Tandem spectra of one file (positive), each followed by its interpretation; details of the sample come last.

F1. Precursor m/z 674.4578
149.0572  9,
177.1353  10,
195.0944  8,
200.9492  12,
219.1685  11,
226.1600  9 (C16H20N+),
228.9248  8,
267.1227  61 (C14H19O5+),
268.1240  14,
282.1006  10,
323.1837  100 (C18H27O5+),
324.1894  37,
343.2512  10,
379.2412  9,
415.1769  32,
433.1799  34,
434.1895  21,
439.1912  12,
471.2356  14,
472.2402  14,
490.2434  16 (C26H36NO8+),
527.3003  32,
528.3019  12,
545.2985  9,
546.2936  9,
551.3325  12,
584.4236  11,
615.3734  9
ID: Likely CC(C)(C)c1cc(CCC(=O)OCC(CO)(CO)COC(=O)CCc2cc(C(C)(C)C)c(O)c(C(C)(C)C)c2)cc(C(C)(C)C)c1O (C39H60O8, [M+NH4]+). RT = 8.5 min.
Ranked candidates for C39H60O8 [M+NH4]+: CC(C)(C)c1cc(CCC(=O)OCC(CO)(CO)COC(=O)CCc2cc(C(C)(C)C)c(O)c(C(C)(C)C)c2)cc(C(C)(C)C)c1O: 72%; other: 28%

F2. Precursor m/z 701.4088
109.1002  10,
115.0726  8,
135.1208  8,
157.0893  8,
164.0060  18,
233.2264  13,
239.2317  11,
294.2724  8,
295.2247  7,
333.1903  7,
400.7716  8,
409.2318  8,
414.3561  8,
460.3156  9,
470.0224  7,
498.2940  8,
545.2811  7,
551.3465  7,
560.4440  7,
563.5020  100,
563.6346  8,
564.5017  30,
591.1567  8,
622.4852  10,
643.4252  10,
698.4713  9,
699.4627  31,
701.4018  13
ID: No annotation. RT = 9.4 min

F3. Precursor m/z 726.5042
87.0447  13 (C4H7O2+),
108.0893  14,
120.9654  20,
164.0090  31,
185.0399  12 (C6H10NaO5+),
192.1623  15,
203.1392  16 (C12H20NaO+),
210.0883  16,
319.3380  14,
330.9806  13,
427.2092  14,
519.3693  19,
532.8381  16,
563.5036  31,
564.4946  16,
565.5026  15,
585.4866  25,
587.4963  21 (C36H68NaO4+),
589.5178  25,
603.6342  13,
616.2863  13,
683.4546  38 (C36H69NaO8P+ (loss of C2H5N)),
684.4610  27 (C35H68NNaO8P+ (loss of C3H6)),
685.4363  100,
686.4409  27,
687.4368  17,
703.4501  17,
726.5052  57 (C38H74NNaO8P+ (precursor))
ID: Best ion formula, uncertain: C38H74NNaO8P+. RT = 10.6 min

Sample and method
Species: Pseudomonas aeruginosa
Mass spectrometer: maXis
Study design: Clinical bacterial isolates from cystic fibrosis patients were grown on Todd Hewitt agar and profiled by LC-MS. Runs include isolates of several species plus blanks and mixed controls.
Preparation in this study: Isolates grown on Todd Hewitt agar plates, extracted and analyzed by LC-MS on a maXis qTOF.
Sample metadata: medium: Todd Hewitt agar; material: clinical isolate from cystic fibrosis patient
Project: CF Strains Todd Hewitt Agar
